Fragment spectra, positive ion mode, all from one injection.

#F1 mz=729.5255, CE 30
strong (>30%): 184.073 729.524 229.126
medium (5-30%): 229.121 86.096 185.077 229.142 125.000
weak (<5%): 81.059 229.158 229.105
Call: Probably PC 32:3, C40H74NO8P, as [M+H]+. The selected precursor is its M+1 isotope peak.

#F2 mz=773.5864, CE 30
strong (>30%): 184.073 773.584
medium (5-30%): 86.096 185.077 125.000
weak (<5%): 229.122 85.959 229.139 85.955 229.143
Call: Best ion formula, uncertain: C43H83NO8P+.

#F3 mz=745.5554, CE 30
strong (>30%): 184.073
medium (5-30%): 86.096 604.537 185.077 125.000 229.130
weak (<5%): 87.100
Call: Ion formula C41H79NO8P+; adduct and structure open. The selected precursor is its M+1 isotope peak.

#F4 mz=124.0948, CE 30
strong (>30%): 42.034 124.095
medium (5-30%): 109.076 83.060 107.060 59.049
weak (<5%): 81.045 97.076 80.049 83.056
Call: Ion formula C7H11N2+; adduct and structure open. The selected precursor is its M+1 isotope peak.

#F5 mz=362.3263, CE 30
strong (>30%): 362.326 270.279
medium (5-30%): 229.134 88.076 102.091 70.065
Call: Best ion formula, uncertain: C20H44NO4+.
Possible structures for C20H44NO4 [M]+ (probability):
- CCCCCCCCCCCCOCC(O)C[N+](C)(CCO)CCO (0.26)
- other (0.74)
Fragment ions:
- 70.065 C4H8N+
- 88.076 C4H10NO+
- 102.091 C5H12NO+
- 270.279 C17H36NO+ loss of C3H8O3
- 362.326 precursor

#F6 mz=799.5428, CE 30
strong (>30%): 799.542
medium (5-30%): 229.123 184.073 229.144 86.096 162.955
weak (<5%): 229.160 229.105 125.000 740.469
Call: Losses from the precursor: C3H9N to 740.469. Low-mass fragments fit 86.096 C5H12N+. No confident formula. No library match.

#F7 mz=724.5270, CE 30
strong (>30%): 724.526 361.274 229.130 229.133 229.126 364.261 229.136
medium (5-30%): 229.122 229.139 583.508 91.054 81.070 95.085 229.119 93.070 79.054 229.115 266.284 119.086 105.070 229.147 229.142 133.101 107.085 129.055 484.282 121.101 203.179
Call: Ion C41H75NO7P+, likely [M+H]+ of C41H74NO7P; structure open.
Fragment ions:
- 79.054 C6H7+
- 81.070 C6H9+
- 91.054 C7H7+
- 93.070 C7H9+
- 95.085 C7H11+
- 105.070 C8H9+
- 107.085 C8H11+
- 119.086 C9H11+
- 121.101 C9H13+
- 129.055 C6H9O3+
- 133.101 C10H13+
- 203.179 C15H23+
- 266.284 C18H36N+
- 361.274 C23H37O3+
- 364.261 C18H39NO4P+
- 484.282 C25H43NO6P+
- 583.508 C39H67O3+ loss of C2H8NO4P
- 724.526 precursor

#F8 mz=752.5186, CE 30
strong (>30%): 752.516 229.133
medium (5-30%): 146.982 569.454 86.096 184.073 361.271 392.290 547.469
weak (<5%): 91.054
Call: Ion C40H76NNaO8P+, likely [M+Na]+ of C40H76NO8P; structure open. Class: Glycerophospholipids.
Fragment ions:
- 86.096 C5H12N+
- 91.054 C7H7+
- 146.982 C2H5NaO4P+
- 361.271 C21H38NaO3+
- 547.469 C33H64NaO4+
- 752.516 precursor

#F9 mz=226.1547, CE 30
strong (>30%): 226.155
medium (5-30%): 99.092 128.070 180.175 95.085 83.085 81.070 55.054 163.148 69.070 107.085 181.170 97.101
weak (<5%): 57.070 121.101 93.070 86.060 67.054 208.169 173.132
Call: Low-mass fragments fit 173.132 C13H17+, 163.148 C12H19+, 128.070 C6H10NO2+, 121.101 C9H13+, 107.085 C8H11+, 99.092 C5H11N2+, 97.101 C7H13+, 95.085 C7H11+, 93.070 C7H9+, 86.060 C4H8NO+, 83.085 C6H11+, 81.070 C6H9+, 69.070 C5H9+, 67.054 C5H7+, 57.070 C4H9+, 55.054 C4H7+. No confident formula. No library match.

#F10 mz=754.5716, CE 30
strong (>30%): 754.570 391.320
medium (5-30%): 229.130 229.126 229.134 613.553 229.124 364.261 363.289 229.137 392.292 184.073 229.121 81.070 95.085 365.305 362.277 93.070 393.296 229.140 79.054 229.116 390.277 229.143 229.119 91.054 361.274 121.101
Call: Losses from the precursor: C2H8NO4P to 613.553. Low-mass fragments fit 121.101 C9H13+, 95.085 C7H11+, 93.070 C7H9+, 91.054 C7H7+, 81.070 C6H9+, 79.054 C6H7+. Possible markers: 91.054 (benzyl or tropylium). No confident formula. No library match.

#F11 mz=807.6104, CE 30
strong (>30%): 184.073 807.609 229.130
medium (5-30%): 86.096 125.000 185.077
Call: Best ion formula, uncertain: C47H85NO7P+.

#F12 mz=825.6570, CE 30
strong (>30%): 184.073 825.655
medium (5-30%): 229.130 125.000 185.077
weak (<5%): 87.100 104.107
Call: Probably PC O-40:4, C48H90NO7P, as [M+H]+. The selected precursor is its M+1 isotope peak.

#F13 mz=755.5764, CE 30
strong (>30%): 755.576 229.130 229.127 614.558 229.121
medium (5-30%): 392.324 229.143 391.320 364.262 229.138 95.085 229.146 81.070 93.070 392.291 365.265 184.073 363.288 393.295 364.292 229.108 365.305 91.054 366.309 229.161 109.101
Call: Losses from the precursor: C2H8NO4P to 614.558. Low-mass fragments fit 109.101 C8H13+, 95.085 C7H11+, 93.070 C7H9+, 91.054 C7H7+, 81.070 C6H9+. No confident formula. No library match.

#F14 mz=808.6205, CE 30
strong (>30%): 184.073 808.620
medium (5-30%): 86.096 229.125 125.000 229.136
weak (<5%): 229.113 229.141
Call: Best ion formula, uncertain: C47H87NO7P+.
Fragment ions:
- 86.096 C5H12N+
- 125.000 C2H6O4P+
- 184.073 C5H15NO4P+
- 808.620 precursor

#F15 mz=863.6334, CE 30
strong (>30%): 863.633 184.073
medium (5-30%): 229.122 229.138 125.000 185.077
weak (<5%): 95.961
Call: Probably PC 42:6, C50H88NO8P, as [M+H]+. The selected precursor is its M+1 isotope peak.

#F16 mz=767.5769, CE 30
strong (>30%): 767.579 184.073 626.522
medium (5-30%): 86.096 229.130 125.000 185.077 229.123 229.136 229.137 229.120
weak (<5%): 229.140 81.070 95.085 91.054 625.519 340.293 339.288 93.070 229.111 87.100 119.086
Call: Best ion formula, uncertain: C44H81NO7P+. The selected precursor is its M+1 isotope peak.

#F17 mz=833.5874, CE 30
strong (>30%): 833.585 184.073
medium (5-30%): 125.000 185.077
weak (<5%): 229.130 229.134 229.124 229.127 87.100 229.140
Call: Lipid PC 40:7 (C48H82NO8P, [M+H]+); chains and positions are not fixed. The selected precursor is its M+1 isotope peak.

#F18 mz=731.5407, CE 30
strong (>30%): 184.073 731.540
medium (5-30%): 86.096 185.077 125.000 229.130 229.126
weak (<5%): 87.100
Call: Ion formula C40H77NO8P+; adduct and structure open. The selected precursor is its M+1 isotope peak.

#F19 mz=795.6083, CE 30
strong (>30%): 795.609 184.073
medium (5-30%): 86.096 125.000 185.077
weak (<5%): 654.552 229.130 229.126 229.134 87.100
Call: Probably PC O-38:5, C46H84NO7P, as [M+H]+. The selected precursor is its M+1 isotope peak.
